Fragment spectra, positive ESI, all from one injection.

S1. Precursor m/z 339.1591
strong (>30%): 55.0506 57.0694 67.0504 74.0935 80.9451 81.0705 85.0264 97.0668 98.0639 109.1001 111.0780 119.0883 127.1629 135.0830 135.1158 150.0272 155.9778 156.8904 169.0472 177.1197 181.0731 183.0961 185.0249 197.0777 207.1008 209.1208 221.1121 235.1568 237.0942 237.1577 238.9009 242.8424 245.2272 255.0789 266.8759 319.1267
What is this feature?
Ion formula probably C21H23O4+. Much of the strong signal is not assigned to this ion. Observed at 3.9 min.

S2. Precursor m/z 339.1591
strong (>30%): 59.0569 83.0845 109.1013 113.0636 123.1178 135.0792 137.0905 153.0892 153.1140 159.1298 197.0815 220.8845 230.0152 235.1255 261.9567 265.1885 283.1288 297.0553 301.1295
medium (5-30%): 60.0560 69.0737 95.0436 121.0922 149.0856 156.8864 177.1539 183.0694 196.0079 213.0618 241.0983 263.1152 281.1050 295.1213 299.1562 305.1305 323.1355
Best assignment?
Small ions: 109.1013 C8H13+, 83.0845 C6H11+. Formula: undetermined. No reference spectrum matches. Observed at 3.2 min.

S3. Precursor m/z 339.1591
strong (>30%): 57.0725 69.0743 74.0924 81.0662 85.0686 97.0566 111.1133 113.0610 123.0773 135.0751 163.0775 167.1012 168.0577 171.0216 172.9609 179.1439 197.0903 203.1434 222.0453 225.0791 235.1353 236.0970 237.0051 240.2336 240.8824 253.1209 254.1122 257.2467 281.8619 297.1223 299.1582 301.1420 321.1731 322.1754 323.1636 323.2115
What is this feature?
Ion formula probably C21H23O4+. Much of the strong signal is not assigned to this ion. Observed at 3.7 min.

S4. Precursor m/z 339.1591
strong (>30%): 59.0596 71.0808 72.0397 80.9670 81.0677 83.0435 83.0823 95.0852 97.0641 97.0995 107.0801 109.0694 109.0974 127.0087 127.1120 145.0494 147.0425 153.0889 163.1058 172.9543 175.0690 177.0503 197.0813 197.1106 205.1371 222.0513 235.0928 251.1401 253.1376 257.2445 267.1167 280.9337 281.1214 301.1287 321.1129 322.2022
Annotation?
Ion formula probably C21H23O4+. Much of the strong signal is not assigned to this ion. Observed at 3.0 min.

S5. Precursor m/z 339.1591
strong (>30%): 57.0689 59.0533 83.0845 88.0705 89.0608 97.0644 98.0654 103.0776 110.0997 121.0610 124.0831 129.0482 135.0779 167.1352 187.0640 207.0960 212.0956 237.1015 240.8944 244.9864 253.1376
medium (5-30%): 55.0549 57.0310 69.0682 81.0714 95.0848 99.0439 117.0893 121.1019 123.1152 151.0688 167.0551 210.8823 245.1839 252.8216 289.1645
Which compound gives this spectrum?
Ion formula probably C21H23O4+. Much of the strong signal is not assigned to this ion. Observed at 3.6 min.

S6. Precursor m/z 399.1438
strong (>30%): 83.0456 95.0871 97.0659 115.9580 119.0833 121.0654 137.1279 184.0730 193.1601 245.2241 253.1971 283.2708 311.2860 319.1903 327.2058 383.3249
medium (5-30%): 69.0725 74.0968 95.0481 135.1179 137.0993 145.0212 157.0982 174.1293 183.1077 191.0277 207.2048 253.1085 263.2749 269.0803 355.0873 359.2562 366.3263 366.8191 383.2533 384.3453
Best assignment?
Small ions: 121.0654 C8H9O+, 74.0968 C4H12N+. Formula: undetermined. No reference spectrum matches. Observed at 3.6 min.

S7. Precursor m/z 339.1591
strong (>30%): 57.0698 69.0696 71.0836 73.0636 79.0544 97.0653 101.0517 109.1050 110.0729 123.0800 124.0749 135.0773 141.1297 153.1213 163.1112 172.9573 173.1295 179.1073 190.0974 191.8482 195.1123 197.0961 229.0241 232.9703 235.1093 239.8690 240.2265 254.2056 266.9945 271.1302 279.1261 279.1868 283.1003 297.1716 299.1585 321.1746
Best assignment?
Ion formula probably C21H23O4+. Much of the strong signal is not assigned to this ion. Observed at 3.9 min.

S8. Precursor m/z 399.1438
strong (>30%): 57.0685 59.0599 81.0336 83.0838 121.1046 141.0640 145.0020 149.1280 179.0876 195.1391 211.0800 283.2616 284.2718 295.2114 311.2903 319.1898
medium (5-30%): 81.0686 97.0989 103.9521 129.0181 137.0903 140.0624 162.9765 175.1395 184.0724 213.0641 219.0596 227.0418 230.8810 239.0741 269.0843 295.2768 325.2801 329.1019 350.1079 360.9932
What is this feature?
Small ions: 149.1280 C6H17N2O2+, 81.0336 C5H5O+, 59.0599 C2H7N2+. Formula: undetermined. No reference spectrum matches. Observed at 3.3 min.

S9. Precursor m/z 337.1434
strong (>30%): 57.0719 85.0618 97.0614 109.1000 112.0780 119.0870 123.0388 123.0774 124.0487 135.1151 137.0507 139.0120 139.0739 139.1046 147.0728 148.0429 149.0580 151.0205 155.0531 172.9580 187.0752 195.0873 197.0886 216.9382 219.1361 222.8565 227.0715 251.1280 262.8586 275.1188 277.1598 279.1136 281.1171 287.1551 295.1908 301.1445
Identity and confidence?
Ion formula probably C21H21O4+. A better scan would help confirm this. Much of the strong signal is not assigned to this ion. Observed at 3.0 min.

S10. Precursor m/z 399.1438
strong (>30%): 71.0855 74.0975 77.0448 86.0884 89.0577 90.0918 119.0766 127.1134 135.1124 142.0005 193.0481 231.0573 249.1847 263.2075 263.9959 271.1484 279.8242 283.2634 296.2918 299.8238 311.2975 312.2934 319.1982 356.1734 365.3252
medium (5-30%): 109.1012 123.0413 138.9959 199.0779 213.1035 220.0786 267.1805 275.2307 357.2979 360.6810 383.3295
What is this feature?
Small ions: 135.1124 C5H15N2O2+, 109.1012 C8H13+, 90.0918 C4H12NO+, 71.0855 C5H11+. Formula: undetermined. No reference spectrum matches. Observed at 3.1 min.

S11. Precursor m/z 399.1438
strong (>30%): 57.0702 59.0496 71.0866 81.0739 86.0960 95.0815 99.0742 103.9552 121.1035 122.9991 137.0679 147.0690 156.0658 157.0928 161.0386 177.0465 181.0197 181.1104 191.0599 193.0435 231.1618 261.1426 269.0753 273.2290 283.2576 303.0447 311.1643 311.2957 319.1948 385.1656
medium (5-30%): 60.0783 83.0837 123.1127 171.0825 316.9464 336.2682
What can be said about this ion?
Small ions: 156.0658 C7H10NO3+, 86.0960 C5H12N+, 59.0496 C3H7O+, 57.0702 C4H9+. Formula: undetermined. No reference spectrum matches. Observed at 3.4 min.

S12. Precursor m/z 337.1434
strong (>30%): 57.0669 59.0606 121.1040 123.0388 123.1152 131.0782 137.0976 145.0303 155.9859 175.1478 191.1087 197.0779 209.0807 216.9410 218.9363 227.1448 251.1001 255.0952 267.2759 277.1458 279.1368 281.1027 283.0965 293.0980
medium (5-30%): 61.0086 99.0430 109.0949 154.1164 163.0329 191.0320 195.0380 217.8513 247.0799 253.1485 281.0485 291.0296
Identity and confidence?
Ion formula probably C21H21O4+. A better scan would help confirm this. Much of the strong signal is not assigned to this ion. Observed at 3.1 min.

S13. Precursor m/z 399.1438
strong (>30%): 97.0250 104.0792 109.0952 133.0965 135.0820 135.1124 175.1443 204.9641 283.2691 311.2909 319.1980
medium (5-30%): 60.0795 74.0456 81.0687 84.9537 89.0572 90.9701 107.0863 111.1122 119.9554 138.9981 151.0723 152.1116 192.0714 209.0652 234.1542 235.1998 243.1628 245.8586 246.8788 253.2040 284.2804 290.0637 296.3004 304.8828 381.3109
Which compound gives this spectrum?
Small ions: 135.1124 C5H15N2O2+, 133.0965 C5H13N2O2+. Formula: undetermined. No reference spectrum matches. Observed at 3.7 min.

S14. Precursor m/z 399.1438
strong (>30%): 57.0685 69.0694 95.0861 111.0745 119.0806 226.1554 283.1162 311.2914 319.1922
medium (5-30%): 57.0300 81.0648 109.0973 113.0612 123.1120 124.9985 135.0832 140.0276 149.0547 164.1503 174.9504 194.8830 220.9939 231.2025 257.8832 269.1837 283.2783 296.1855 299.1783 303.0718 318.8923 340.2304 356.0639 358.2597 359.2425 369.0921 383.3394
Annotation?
Small ions: 119.0806 C4H11N2O2+, 95.0861 C7H11+, 69.0694 C5H9+. Formula: undetermined. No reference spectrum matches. Observed at 3.8 min.

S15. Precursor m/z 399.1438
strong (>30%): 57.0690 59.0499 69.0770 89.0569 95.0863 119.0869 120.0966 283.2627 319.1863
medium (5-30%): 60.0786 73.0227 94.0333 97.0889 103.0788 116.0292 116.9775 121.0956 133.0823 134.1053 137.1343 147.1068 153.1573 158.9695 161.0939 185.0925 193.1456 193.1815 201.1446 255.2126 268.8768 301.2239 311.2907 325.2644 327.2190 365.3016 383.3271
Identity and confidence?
Neutral losses: SO3 to 319.1863. Small ions: 59.0499 C3H7O+, 57.0690 C4H9+. Formula: undetermined. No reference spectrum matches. Observed at 3.8 min.

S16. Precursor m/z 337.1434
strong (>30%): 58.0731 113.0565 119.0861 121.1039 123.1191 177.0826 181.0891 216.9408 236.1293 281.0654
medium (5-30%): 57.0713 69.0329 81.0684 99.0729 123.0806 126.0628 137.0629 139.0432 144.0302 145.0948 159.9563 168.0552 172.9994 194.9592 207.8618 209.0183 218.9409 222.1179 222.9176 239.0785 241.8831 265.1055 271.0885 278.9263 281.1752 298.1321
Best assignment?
Small ions: 119.0861 C9H11+. Formula: undetermined. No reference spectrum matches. Observed at 3.8 min.

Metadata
Species: Homo sapiens
MS platform: 6520 Quadrupole Time-of-Flight LC/MS
Preparation in this study: Curcumin incubated with human liver microsomes in vitro; analysed by LC-QTOF MS on an Agilent 6520.
Study design: In vitro metabolism of curcumin by human liver microsomes, analysed by LC-MS to detect curcumin metabolites.
Material: human liver microsomes
Treatment: curcumin
Setting: in vitro incubation
Title: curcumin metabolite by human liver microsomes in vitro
